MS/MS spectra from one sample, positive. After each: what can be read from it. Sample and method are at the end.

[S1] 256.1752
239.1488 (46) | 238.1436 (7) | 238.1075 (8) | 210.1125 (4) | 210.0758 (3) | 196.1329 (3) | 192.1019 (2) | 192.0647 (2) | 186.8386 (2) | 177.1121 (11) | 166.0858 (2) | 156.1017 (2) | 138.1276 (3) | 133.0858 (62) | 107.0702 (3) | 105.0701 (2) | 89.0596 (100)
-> Neutral losses: NH3 to 239.1488. [M+NH4]+ of C10H22O6, probably pentaethylene glycol, OCCOCCOCCOCCOCCO. Confidence 0.90. It comes off at 267 s.
Possible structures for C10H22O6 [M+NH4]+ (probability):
- 0.90 pentaethylene glycol, OCCOCCOCCOCCOCCO
- 0.10 none of these

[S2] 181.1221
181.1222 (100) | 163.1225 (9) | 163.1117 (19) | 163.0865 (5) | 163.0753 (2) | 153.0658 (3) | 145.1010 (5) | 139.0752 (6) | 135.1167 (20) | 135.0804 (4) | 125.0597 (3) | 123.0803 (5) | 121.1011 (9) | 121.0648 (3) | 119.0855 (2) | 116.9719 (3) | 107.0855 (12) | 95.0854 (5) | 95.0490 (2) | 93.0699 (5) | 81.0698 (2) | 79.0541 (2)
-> Neutral losses: H2O to 163.1117, C3H6 to 139.0752, CH2O2 to 135.1167, C2H4O2 to 121.1011. Fragments: 163.1117 C11H15O+, 135.1167 C10H15+, 107.0855 C8H11+. [M+H]+ of C11H16O2; best candidate, uncertain: Dihydroactinidiolide, CC1(C)CCCC2(C)OC(=O)C=C12. Likely class: Benzofurans. Confidence 0.67. It comes off at 269 s.
Possible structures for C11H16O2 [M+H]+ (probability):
- 0.67 Dihydroactinidiolide, CC1(C)CCCC2(C)OC(=O)C=C12
- 0.33 none of these

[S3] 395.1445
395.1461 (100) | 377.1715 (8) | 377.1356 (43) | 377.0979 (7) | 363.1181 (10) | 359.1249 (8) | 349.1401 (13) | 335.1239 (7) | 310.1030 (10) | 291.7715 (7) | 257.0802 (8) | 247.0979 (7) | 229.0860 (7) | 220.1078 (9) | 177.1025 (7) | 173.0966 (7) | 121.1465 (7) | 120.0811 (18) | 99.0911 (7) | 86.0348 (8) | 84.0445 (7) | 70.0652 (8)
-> Neutral losses: CH4O to 363.1181, CH2O2 to 349.1401, C2H4O2 to 335.1239. Fragments with one fitting formula: 120.0811 C8H10N+, 84.0445 C4H6NO+, 70.0652 C4H8N+. It comes off at 281 s.

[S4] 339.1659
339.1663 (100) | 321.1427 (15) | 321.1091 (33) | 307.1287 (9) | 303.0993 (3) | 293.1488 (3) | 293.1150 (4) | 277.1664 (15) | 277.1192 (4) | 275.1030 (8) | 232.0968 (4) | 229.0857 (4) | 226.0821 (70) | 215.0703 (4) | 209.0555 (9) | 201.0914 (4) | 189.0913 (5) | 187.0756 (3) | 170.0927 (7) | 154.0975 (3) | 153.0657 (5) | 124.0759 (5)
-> Ion formula probably C15H23N4O5+. This scan alone may not settle the call. Confidence 0.80. It comes off at 285 s.

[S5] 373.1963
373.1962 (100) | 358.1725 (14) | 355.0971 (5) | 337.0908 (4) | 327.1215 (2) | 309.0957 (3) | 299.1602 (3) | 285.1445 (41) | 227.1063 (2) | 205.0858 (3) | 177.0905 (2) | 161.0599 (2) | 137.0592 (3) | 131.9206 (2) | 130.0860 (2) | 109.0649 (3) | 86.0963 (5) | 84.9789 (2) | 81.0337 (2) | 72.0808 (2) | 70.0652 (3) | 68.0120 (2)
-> C17H29N2O7+; most likely C17H28N2O7 as [M+H]+. No structure assigned. Likely class: Carboxylic acids and derivatives. This scan alone may not settle the call. Confidence 0.88. It comes off at 289 s.

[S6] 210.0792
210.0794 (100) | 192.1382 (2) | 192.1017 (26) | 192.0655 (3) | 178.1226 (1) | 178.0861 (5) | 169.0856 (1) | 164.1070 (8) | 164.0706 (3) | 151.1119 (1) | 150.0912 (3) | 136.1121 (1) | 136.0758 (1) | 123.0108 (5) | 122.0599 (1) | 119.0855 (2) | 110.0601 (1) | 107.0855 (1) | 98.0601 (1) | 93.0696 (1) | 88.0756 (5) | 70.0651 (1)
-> Fragments with one fitting formula: 119.0855 C9H11+, 88.0756 C4H10NO+. It comes off at 306 s.

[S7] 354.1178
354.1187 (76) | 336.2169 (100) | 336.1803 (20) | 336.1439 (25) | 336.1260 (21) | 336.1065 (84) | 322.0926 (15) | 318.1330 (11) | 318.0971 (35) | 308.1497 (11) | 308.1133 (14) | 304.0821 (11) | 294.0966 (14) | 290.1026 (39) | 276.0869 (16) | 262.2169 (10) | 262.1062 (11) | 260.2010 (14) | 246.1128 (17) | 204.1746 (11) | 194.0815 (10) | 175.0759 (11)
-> Neutral losses: H2O to 336.1065, CH4O to 322.0926, 2 H2O to 318.0971, CH2O2 + H2O to 290.1026. Main product ions: 318.0971 C16H16NO6+, 290.1026 C15H16NO5+. C16H20NO8+; most likely C16H19NO8 as [M+H]+. No structure assigned. It comes off at 308 s.

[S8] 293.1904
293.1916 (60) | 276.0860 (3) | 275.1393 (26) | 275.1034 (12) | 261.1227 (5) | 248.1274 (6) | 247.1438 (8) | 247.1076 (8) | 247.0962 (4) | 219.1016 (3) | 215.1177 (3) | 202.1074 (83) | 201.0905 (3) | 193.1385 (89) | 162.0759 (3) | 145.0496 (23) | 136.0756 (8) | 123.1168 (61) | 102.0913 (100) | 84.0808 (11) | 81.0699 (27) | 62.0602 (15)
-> Fragments with one fitting formula: 123.1168 C9H15+, 102.0913 C5H12NO+, 81.0699 C6H9+. It comes off at 310 s.

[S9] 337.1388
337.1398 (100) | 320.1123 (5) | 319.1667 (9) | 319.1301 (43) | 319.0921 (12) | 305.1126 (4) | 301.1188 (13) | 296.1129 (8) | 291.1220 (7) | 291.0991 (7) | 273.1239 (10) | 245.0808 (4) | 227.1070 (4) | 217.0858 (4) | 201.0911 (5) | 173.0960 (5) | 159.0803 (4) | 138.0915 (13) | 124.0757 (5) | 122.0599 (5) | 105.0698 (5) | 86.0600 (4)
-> Neutral losses: NH3 to 320.1123, CH4O to 305.1126, 2 H2O to 301.1188, CH2O2 + H2O to 273.1239. The ion is C16H21N2O6+. This scan alone may not settle the call. Confidence 0.93. It comes off at 314 s.

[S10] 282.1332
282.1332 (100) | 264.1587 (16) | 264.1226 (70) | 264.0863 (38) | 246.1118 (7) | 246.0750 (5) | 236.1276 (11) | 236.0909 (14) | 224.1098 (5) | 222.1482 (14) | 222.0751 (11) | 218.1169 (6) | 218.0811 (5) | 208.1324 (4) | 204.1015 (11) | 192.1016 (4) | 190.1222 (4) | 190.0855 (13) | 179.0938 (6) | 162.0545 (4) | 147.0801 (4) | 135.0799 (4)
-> Neutral losses: H2O to 264.1226, CH2O2 to 236.1276, C2H6O to 236.0909. Peaks explained: 264.1226 C14H18NO4+, 236.1276 C13H18NO3+, 236.0909 C12H14NO4+, 222.0751 C11H12NO4+, 204.1015 C12H14NO2+, 190.0855 C11H12NO2+. C14H20NO5+; most likely C14H19NO5 as [M+H]+. No structure assigned. Confidence 0.83. It comes off at 315 s.

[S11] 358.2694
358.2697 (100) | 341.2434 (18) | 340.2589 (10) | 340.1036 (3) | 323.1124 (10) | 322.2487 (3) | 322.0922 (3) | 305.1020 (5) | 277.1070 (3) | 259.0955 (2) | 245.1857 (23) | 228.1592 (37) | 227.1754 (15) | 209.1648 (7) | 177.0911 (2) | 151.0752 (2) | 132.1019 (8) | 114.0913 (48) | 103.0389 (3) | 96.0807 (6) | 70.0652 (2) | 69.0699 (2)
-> Neutral losses: NH3 to 341.2434, H2O to 340.2589. [M+H]+ of C18H35N3O4; best candidate, uncertain: 6-[6-(6-aminohexanoylamino)hexanoylamino]hexanoic acid, NCCCCCC(=O)NCCCCCC(=O)NCCCCCC(=O)O. Confidence 0.69. It comes off at 315 s.
Possible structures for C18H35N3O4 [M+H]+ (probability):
- 0.69 6-[6-(6-aminohexanoylamino)hexanoylamino]hexanoic acid, NCCCCCC(=O)NCCCCCC(=O)NCCCCCC(=O)O
- 0.31 none of these

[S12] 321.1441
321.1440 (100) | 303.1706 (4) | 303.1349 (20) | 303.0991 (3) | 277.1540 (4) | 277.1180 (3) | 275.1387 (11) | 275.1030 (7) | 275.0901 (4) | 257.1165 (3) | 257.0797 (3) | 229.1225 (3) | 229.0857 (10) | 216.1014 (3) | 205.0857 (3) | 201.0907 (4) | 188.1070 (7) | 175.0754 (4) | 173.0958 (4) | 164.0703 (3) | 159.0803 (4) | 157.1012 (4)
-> Neutral losses: H2O to 303.1349, CO2 to 277.1540, CH2O2 to 275.1387, C2H6O to 275.1030. The ion is C16H21N2O5+. This scan alone may not settle the call. Confidence 0.97. It comes off at 322 s.

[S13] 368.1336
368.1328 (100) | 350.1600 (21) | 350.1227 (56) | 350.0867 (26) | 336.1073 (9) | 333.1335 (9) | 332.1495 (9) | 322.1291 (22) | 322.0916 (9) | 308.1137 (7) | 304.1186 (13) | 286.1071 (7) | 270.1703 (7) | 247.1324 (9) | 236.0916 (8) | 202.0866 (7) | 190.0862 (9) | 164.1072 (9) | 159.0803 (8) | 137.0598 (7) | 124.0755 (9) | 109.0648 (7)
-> Neutral losses: H2O to 350.1227, CH2O2 to 322.1291, C2H6O to 322.0916, CH2O2 + H2O to 304.1186. C17H22NO8+; most likely C17H21NO8 as [M+H]+. No structure assigned. Confidence 0.72. It comes off at 323 s.

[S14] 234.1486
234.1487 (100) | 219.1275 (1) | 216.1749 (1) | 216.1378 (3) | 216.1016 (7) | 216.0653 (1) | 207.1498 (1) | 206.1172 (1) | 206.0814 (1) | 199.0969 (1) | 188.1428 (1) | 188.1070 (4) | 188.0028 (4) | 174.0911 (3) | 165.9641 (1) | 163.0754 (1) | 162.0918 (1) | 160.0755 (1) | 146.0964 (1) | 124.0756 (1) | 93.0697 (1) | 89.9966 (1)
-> Neutral losses: H2O to 216.1378, C2H4 to 206.1172, CH2O2 to 188.1428, C2H6O to 188.1070. Ion formula probably C14H20NO2+. Confidence 0.88. It comes off at 324 s.

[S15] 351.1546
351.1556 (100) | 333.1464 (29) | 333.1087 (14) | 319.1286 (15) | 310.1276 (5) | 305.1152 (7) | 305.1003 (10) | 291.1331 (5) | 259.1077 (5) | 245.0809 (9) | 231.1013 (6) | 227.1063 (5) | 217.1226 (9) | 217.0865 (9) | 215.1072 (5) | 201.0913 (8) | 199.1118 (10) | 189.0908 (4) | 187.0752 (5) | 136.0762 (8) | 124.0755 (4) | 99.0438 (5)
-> Neutral losses: CH4O to 319.1286, C2H4O2 to 291.1331. The ion is C17H23N2O6+. This scan alone may not settle the call. Confidence 0.94. It comes off at 327 s.

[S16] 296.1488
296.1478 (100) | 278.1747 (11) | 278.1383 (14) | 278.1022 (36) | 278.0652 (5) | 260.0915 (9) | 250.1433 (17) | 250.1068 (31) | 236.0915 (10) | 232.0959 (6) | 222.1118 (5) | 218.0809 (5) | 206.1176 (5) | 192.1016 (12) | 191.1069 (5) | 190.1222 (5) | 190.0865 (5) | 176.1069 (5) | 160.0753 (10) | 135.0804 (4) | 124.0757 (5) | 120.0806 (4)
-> Neutral losses: H2O to 278.1383, CH2O2 to 250.1433, C2H6O to 250.1068. Peaks explained: 278.1383 C15H20NO4+, 250.1433 C14H20NO3+, 250.1068 C13H16NO4+. The ion is C15H22NO5+. Confidence 0.98. It comes off at 329 s.

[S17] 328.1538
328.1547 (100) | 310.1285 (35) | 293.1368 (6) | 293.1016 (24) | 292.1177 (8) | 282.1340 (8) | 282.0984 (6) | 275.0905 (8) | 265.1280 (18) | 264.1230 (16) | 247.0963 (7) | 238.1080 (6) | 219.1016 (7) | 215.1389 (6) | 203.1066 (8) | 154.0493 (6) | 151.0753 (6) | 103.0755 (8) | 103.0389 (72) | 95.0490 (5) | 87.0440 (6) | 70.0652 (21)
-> Ion formula probably C19H22NO4+. Confidence 0.60. It comes off at 333 s.

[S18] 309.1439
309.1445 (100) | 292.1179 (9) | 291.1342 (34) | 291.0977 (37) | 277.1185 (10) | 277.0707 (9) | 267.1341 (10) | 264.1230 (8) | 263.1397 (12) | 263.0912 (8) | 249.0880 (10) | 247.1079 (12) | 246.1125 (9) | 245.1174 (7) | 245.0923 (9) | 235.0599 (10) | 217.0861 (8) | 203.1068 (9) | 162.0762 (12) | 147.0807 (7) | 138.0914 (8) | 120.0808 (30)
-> Neutral losses: H2O to 291.1342, CH4O to 277.1185, C2H2O to 267.1341, CH2O2 to 263.1397. Peaks explained: 291.1342 C15H19N2O4+, 120.0808 C8H10N+. Ion formula probably C15H21N2O5+. Confidence 0.63. It comes off at 335 s.

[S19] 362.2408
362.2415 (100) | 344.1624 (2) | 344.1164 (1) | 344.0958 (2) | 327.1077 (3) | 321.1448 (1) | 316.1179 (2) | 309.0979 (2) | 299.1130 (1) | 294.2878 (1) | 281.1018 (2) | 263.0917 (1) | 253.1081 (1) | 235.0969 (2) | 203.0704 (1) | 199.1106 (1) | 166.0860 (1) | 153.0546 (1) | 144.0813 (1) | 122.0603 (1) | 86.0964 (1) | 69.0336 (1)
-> The ion is C18H33N3NaO3+. Another ion of the same compound would help confirm this. It comes off at 338 s.

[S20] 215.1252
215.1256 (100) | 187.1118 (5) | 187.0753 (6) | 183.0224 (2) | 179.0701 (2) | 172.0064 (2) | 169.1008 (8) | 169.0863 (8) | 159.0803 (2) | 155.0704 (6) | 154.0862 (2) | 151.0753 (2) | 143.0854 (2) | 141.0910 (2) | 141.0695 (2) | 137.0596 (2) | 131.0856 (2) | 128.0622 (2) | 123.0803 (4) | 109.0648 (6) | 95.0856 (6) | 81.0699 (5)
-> The ion is C9H20NaO4+. Another ion of the same compound would help confirm this. It comes off at 340 s.

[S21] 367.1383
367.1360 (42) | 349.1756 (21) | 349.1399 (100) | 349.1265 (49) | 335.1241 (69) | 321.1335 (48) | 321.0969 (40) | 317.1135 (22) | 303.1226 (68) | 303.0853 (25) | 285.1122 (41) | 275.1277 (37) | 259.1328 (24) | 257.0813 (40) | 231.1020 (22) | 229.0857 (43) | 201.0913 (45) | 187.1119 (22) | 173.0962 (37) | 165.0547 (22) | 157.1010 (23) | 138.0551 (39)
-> Neutral losses: CH2O2 to 321.1335, C2H6O to 321.0969, CH2O2 + H2O to 303.1226. Ion formula probably C18H23O8+. Confidence 0.84. It comes off at 343 s.

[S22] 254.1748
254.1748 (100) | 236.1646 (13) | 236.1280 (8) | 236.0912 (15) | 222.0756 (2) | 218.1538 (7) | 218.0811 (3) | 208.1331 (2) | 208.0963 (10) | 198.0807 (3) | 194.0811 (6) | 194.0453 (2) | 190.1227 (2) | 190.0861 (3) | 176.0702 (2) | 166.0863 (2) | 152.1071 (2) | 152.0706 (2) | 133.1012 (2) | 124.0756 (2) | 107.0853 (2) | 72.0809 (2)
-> Neutral losses: H2O to 236.1646, 2 H2O to 218.1538, C2H6O to 208.1331. Ion formula probably C14H24NO3+. It comes off at 344 s.

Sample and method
Listed for the study as a whole: Synechococcus, environmental samples
Mass spectrometer: Q Exactive
Study design: Interlaboratory comparison of LC-MS/MS profiling of marine dissolved organic matter and algal extracts. Samples from one lab were run in positive mode with replicate injections.
Preparation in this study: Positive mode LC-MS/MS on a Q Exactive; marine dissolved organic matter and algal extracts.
Method: positive mode MS/MS, Q Exactive
Data set: DOM Interlab-LCMS 2021 - lab22
